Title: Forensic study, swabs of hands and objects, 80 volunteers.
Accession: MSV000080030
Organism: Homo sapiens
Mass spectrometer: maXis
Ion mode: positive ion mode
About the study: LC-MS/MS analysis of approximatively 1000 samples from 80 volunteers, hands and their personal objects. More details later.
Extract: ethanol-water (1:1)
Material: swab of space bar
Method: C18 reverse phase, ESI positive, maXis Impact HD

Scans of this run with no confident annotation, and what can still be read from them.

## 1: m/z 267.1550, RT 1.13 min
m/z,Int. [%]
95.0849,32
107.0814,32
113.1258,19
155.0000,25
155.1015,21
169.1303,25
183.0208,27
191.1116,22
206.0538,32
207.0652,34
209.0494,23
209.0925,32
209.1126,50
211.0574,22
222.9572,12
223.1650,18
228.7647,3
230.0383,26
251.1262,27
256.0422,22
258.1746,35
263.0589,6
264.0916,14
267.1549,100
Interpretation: Mass differences fit CO2 to 223.1650. Low-mass fragments fit 95.0849 C7H11+. No confident formula. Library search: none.

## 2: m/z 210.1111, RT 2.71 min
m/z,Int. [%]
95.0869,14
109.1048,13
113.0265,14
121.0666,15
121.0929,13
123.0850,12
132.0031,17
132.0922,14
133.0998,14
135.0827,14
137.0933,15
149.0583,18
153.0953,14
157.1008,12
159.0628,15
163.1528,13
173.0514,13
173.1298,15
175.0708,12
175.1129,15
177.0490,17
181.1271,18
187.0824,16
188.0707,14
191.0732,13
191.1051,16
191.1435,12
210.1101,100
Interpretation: Ion formula probably C11H16NO3+. Much of the strong signal is not assigned to this ion.
